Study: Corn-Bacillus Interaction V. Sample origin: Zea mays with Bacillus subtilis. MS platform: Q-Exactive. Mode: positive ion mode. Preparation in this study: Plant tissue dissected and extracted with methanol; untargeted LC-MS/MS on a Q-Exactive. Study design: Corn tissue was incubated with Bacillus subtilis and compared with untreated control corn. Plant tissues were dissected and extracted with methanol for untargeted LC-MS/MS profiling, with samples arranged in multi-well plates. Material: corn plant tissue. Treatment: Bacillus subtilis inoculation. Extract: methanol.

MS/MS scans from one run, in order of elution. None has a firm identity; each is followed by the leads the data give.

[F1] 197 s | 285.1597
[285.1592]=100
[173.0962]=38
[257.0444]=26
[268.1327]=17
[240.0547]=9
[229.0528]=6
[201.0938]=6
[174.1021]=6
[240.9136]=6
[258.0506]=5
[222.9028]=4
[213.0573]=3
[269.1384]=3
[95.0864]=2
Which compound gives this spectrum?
Precursor loses NH3 to 268.1327. Best ion formula, uncertain: C17H21N2O2+.

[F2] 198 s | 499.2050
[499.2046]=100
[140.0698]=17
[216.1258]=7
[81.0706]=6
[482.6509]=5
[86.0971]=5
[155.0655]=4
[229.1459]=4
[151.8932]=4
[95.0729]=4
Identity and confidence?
By mass alone: 86.0971 C5H12N+, 81.0706 C6H9+.

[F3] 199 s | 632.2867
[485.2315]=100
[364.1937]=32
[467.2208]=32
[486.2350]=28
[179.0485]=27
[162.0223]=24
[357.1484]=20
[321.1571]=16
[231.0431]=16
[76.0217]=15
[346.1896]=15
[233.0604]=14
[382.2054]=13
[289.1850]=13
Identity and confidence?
Likely formula C28H45N3O11S ([M+H]+, ion C28H46N3O11S+). A better scan would help confirm this. (p = 0.79)

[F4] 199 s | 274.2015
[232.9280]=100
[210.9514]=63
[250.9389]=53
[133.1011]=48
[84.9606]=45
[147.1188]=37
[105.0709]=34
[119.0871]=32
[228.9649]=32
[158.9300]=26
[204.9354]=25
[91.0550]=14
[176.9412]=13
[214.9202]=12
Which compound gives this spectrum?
Best ion formula, uncertain: C14H28NO4+. A better scan would help confirm this. Much of the strong signal is not assigned to this ion.

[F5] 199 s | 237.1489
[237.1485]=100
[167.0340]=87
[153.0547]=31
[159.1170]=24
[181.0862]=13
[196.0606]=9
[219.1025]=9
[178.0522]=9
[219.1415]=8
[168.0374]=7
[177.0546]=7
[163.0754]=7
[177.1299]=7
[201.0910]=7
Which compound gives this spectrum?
Precursor loses C4H8 to 181.0862. Likely formula C14H20O3 ([M+H]+, ion C14H21O3+).

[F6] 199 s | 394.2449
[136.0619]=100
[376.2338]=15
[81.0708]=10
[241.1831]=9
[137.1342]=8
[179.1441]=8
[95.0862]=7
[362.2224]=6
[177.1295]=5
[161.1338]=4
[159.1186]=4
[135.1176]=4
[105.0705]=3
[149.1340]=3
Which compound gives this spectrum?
Precursor loses H2O to 376.2338. Best ion formula, uncertain: C18H36NO8+. Another ion of the same compound would help confirm this.

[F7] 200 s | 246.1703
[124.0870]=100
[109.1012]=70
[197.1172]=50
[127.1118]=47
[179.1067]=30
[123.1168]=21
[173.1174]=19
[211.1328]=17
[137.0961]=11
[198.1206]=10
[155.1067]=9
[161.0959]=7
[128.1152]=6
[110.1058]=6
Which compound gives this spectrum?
Precursor loses H2O + NH3 to 211.1328. Likely formula C12H20O4 ([M+NH4]+, ion C12H24NO4+). Likely class: Keto acids and derivatives. (p = 0.96)

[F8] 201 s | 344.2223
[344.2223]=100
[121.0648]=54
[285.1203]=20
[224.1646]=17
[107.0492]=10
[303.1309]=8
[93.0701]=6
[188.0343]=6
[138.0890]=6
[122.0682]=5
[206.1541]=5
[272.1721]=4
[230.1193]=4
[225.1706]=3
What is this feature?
Best ion formula, uncertain: C21H30NO3+. A better scan would help confirm this. (p = 0.87)

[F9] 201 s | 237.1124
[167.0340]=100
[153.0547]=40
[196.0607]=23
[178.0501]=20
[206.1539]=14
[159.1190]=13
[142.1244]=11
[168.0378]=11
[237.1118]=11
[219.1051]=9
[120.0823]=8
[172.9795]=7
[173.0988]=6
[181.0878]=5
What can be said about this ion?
Best ion formula, uncertain: C13H17O4+. (p = 0.63)

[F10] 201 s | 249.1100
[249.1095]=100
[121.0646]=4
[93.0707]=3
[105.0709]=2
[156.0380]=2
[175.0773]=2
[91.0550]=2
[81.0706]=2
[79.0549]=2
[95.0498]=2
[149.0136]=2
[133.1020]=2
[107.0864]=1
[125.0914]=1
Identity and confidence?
Likely formula C12H18O4 ([M+Na]+, ion C12H18NaO4+). (p = 0.80).
Structure candidates for C12H18O4 [M+Na]+, most likely first: 2-[2-(2-phenoxyethoxy)ethoxy]ethanol, OCCOCCOCCOc1ccccc1, p=0.35; not listed, p=0.65

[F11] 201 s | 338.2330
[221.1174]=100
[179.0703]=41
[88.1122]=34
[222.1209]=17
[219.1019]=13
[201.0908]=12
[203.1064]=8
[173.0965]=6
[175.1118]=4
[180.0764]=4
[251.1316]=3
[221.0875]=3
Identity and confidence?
Best ion formula, uncertain: C19H32NO4+. (p = 0.75)

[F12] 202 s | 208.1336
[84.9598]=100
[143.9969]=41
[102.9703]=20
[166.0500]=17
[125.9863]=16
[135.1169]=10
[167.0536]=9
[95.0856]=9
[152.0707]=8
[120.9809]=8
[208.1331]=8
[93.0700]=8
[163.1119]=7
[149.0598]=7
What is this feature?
Best ion formula, uncertain: C12H18NO2+. The call may need more than this one scan. Much of the strong signal is not assigned to this ion.

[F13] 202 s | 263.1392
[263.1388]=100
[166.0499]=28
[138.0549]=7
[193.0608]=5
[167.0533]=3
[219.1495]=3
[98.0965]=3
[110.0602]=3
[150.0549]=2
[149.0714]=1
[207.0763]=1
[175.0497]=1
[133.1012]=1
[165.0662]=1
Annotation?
Best ion formula, uncertain: C14H19N2O3+. A better scan would help confirm this. (p = 0.76).
Structure candidates for C14H18N2O3 [M+H]+, most likely first: Methohexital, C=CCC1(C(C)C#CCC)C(=O)NC(=O)N(C)C1=O, p=0.35; not listed, p=0.65

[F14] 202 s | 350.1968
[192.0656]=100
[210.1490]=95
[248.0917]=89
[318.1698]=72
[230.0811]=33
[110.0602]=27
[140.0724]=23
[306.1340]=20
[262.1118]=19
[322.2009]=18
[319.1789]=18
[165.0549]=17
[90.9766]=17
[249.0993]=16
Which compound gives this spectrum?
Precursor loses CO to 322.2009, CH4O to 318.1698. Candidate ion formulas, none certain: C19H28NO5+, score 0.35.

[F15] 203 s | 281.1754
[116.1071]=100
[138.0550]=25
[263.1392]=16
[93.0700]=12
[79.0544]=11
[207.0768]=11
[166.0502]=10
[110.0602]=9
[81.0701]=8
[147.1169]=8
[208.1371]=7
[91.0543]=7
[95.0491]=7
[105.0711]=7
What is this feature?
Ion formula C16H25O4+; adduct and structure open. A better scan would help confirm this. Much of the strong signal is not assigned to this ion.
